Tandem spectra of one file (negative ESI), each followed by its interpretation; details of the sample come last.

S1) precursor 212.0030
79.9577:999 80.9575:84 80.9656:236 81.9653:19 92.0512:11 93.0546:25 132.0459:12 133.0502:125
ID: Reads as inorganic or metal-containing ion. Confidence 0.80. Elutes at 276 s. Energy setting: 53.

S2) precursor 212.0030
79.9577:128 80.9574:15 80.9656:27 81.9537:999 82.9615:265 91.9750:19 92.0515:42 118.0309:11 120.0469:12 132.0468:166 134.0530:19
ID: Reads as inorganic or metal-containing ion. Confidence 0.80. Elutes at 277 s. Energy setting: 53.

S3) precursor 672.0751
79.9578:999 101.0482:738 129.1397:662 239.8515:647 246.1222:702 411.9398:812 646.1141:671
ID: Reads as inorganic or metal-containing ion. This scan alone may not settle the call. Confidence 0.78. Elutes at 277 s. Energy setting: 53.

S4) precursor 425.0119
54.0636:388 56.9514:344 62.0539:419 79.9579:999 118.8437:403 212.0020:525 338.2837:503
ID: Ion formula probably C16H13N2O8S2-. This scan alone may not settle the call. Some main peaks are unassigned, so the spectrum may be mixed. Elutes at 280 s. Energy setting: 53.

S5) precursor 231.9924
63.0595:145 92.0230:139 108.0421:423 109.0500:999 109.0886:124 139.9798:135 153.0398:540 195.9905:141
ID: Composition C7H6NO6S-; not identified further. This scan alone may not settle the call. Some main peaks are unassigned, so the spectrum may be mixed. Elutes at 284 s. Energy setting: 53.

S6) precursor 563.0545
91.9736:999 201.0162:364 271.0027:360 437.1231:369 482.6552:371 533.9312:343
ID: Reads as inorganic or metal-containing ion. This scan alone may not settle the call. Confidence 0.78. Elutes at 287 s. Energy setting: 53.

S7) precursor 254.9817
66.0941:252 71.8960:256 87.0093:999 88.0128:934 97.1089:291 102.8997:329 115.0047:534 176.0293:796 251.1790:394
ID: Composition C6H7O9S-; not identified further. This scan alone may not settle the call. Some main peaks are unassigned, so the spectrum may be mixed. Elutes at 290 s. Energy setting: 53.

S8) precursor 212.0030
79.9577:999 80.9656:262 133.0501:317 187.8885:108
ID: Reads as inorganic or metal-containing ion. Confidence 0.80. Elutes at 300 s. Energy setting: 53.

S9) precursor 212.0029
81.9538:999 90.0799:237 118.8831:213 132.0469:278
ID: Reads as inorganic or metal-containing ion. This scan alone may not settle the call. Confidence 0.78. Elutes at 300 s. Energy setting: 53.

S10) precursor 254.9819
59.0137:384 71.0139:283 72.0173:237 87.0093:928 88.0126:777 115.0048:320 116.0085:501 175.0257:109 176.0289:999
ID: Ion formula probably C6H7O9S-. Some main peaks are unassigned, so the spectrum may be mixed. Elutes at 313 s. Energy setting: 53.

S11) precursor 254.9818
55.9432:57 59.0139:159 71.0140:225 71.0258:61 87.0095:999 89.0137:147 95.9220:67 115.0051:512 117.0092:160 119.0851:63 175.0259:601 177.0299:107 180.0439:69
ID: Neutral losses: SO3 to 175.0259. Elutes at 313 s. Energy setting: 53.

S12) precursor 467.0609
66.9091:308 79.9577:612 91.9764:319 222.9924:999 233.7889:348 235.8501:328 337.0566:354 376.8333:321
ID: Reads as inorganic or metal-containing ion. Confidence 0.65. Elutes at 326 s. Energy setting: 53.

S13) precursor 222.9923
61.0400:121 61.0858:114 79.9577:999 80.9657:416[HO3S-] 81.0742:99 104.0846:103
ID: Ion formula probably C6H7O7S-. This scan alone may not settle the call. Confidence 0.68. Elutes at 329 s. Energy setting: 53.

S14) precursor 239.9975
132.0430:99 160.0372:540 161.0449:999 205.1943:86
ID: Ion formula probably C9H6NO5S-. This scan alone may not settle the call. Some main peaks are unassigned, so the spectrum may be mixed. Elutes at 333 s. Energy setting: 53.

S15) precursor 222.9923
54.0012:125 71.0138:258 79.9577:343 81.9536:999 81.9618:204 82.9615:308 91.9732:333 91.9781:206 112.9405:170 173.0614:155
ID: Reads as inorganic or metal-containing ion. Confidence 0.80. Elutes at 333 s. Energy setting: 53.

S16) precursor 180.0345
57.0572:52 79.9578:999 80.9572:103 80.9655:59[HO3S-] 94.9098:53 104.0156:55 106.9227:64 106.9819:81[C2H3O3S-]
ID: Ion C5H10NO4S-, likely [M-H]- of C5H11NO4S; structure open. Confidence 0.89. Elutes at 336 s. Energy setting: 53.
Candidates for C5H11NO4S [M-H]-, with the chance of each: Acamprosate, CC(=O)NCCCS(=O)(=O)O (0.18); 2-(propanoylamino)ethanesulfonic acid, CCC(=O)NCCS(=O)(=O)O (0.10); 2-(2-oxopropylamino)ethanesulfonic acid, CC(=O)CNCCS(=O)(=O)O (0.05); none of these (0.67)

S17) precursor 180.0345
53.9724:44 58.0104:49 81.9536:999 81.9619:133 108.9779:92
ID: Reads as inorganic or metal-containing ion. Confidence 0.65. Elutes at 340 s. Energy setting: 53.

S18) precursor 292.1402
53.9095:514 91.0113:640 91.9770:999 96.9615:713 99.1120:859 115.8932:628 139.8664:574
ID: Ion formula probably C12H22NO7-. This scan alone may not settle the call. Some main peaks are unassigned, so the spectrum may be mixed. Elutes at 347 s. Energy setting: 53.

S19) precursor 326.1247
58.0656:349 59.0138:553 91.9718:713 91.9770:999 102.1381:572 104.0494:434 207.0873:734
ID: Ion formula probably C15H20NO7-. This scan alone may not settle the call. Some main peaks are unassigned, so the spectrum may be mixed. Elutes at 350 s. Energy setting: 53.

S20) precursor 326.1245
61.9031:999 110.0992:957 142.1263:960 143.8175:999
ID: Ion formula probably C15H20NO7-. This scan alone may not settle the call. Some main peaks are unassigned, so the spectrum may be mixed. Elutes at 363 s. Energy setting: 53.

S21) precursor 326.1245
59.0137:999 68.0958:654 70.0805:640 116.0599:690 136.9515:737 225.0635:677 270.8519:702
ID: Ion formula probably C15H20NO7-. This scan alone may not settle the call. Some main peaks are unassigned, so the spectrum may be mixed. Elutes at 366 s. Energy setting: 53.

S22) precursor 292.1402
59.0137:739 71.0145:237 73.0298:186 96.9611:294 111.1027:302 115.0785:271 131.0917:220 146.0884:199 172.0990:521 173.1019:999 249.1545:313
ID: Not annotated. Elutes at 369 s. Energy setting: 53.

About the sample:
Sample origin: Rattus norvegicus
Acquired on: Thermo Q Exactive Orbitrap
Preparation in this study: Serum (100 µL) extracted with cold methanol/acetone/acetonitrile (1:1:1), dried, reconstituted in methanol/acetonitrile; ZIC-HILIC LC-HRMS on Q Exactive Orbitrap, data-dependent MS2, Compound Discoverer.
Run details: dose: 15 mg/kg/day; treatment: fluoxetine; health: control (group housed); material: serum; time: 3 weeks treatment
Project: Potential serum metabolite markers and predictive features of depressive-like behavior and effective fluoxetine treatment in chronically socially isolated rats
